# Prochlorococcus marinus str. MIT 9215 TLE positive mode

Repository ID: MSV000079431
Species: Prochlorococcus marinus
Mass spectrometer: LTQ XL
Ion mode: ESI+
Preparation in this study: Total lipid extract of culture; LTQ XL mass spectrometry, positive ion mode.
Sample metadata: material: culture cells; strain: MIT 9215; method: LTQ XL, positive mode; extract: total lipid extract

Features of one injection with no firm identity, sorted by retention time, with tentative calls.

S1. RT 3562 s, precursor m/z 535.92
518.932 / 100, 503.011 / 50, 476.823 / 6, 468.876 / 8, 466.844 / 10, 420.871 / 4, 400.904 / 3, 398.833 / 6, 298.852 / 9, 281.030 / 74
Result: Likely inorganic or metal-containing ion.

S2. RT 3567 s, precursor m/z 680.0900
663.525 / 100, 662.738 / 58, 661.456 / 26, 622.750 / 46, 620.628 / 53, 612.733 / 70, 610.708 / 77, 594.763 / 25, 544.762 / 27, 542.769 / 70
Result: Likely inorganic or metal-containing ion.

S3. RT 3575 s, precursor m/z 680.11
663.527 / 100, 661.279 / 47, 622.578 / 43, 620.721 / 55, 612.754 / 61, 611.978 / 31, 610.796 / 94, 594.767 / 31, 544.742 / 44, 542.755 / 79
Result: Likely inorganic or metal-containing ion.

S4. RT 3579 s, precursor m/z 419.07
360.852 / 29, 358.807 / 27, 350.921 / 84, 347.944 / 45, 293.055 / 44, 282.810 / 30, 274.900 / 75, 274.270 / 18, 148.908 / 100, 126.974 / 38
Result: Likely inorganic or metal-containing ion.

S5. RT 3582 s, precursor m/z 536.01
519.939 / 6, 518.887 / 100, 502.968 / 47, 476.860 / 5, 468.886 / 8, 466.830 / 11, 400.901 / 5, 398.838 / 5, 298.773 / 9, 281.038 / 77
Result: Likely inorganic or metal-containing ion.

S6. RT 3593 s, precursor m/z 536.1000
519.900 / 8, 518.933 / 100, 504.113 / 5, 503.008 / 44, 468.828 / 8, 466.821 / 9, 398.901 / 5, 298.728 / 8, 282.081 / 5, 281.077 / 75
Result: Likely inorganic or metal-containing ion.

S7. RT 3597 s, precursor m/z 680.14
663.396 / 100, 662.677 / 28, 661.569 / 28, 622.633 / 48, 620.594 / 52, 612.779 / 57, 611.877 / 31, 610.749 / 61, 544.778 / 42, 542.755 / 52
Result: Likely inorganic or metal-containing ion.

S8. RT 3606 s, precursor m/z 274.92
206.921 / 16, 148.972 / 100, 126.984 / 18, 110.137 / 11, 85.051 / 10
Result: Likely inorganic or metal-containing ion.

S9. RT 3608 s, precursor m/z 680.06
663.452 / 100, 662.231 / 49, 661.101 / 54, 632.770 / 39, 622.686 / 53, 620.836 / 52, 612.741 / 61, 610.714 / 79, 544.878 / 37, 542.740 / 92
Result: Likely inorganic or metal-containing ion.

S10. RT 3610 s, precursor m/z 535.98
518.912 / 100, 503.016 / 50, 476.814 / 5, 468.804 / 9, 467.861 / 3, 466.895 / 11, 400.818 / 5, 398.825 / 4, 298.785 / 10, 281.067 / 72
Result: Likely inorganic or metal-containing ion.

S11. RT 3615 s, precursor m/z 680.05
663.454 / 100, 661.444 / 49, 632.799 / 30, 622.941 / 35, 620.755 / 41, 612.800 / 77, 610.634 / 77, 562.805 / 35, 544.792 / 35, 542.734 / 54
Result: Likely inorganic or metal-containing ion.

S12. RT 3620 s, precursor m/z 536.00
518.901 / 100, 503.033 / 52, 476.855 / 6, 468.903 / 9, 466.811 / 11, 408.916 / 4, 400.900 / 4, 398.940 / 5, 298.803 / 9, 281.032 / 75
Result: Likely inorganic or metal-containing ion.

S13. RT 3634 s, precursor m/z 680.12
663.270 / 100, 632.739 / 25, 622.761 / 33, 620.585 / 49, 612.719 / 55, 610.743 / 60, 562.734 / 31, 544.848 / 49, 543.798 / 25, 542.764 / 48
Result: Likely inorganic or metal-containing ion.

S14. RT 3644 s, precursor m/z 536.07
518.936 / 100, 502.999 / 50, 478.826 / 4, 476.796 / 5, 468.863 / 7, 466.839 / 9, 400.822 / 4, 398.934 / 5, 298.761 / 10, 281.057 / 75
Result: Likely inorganic or metal-containing ion.

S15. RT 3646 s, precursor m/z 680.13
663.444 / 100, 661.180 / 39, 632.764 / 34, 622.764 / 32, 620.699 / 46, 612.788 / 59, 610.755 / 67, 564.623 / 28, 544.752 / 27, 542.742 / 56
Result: Likely inorganic or metal-containing ion.

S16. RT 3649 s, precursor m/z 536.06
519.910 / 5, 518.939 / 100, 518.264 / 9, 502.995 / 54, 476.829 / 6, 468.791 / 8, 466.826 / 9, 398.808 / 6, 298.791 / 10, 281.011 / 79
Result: Likely inorganic or metal-containing ion.

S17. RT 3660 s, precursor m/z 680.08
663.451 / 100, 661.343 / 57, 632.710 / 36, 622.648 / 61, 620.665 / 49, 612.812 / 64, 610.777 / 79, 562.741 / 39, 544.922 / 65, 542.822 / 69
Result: Likely inorganic or metal-containing ion.

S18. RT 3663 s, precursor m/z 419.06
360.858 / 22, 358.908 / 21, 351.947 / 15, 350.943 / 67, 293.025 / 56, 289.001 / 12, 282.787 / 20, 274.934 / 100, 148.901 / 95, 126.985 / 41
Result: Likely inorganic or metal-containing ion.

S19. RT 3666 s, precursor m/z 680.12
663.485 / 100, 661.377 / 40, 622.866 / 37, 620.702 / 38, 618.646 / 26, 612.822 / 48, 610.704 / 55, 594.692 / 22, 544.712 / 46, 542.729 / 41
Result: Likely inorganic or metal-containing ion.

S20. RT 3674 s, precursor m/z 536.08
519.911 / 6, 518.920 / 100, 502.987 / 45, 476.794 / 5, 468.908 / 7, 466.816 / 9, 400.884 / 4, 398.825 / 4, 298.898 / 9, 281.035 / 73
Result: Likely inorganic or metal-containing ion.

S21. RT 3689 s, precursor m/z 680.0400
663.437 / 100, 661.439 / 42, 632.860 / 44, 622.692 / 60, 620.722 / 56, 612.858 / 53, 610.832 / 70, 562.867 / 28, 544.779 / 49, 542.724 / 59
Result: Likely inorganic or metal-containing ion.

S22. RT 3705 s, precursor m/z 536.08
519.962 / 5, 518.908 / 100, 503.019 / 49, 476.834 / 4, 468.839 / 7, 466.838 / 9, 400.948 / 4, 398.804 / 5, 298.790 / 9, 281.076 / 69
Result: Likely inorganic or metal-containing ion.

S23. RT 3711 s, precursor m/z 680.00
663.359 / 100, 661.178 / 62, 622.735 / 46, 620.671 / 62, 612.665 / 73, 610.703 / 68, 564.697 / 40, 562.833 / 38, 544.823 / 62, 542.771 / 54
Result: Likely inorganic or metal-containing ion.

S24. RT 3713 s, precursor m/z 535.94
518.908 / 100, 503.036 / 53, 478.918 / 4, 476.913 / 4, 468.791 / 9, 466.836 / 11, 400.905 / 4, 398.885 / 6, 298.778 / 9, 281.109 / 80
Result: Likely inorganic or metal-containing ion.

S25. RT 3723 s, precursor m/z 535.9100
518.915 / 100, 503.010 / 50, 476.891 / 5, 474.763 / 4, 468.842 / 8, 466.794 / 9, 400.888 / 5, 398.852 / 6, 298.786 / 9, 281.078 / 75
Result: Likely inorganic or metal-containing ion.

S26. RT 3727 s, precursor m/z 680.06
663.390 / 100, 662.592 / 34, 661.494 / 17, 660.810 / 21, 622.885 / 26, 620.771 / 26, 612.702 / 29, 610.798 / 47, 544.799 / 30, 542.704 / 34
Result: Likely inorganic or metal-containing ion.

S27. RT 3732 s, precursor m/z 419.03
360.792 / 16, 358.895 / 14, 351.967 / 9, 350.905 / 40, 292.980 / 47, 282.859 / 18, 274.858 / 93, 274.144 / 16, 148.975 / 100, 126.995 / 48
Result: Likely inorganic or metal-containing ion.

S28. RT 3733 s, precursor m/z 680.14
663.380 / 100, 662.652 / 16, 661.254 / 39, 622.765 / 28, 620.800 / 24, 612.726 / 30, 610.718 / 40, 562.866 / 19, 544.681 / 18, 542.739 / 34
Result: Likely inorganic or metal-containing ion.

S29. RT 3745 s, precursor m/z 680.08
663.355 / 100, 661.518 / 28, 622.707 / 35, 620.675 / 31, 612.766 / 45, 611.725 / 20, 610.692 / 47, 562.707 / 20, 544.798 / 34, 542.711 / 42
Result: Likely inorganic or metal-containing ion.

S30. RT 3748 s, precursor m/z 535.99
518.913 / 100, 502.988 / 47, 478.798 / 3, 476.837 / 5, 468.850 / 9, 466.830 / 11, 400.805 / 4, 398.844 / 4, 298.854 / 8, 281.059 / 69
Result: Likely inorganic or metal-containing ion.

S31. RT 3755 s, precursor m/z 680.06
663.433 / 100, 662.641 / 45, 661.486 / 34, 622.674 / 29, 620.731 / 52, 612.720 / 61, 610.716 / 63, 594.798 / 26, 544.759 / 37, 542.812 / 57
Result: Likely inorganic or metal-containing ion.

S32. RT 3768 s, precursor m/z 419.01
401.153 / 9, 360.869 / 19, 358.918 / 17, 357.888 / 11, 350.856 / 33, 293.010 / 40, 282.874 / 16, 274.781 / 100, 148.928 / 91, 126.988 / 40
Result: Likely inorganic or metal-containing ion.

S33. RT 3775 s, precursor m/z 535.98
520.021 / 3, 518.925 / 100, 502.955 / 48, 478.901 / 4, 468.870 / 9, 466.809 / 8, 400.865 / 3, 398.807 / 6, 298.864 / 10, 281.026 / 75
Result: Likely inorganic or metal-containing ion.

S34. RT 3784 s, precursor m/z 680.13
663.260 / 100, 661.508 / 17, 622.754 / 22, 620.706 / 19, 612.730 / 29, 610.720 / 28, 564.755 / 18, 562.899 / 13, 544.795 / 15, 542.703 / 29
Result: Likely inorganic or metal-containing ion.
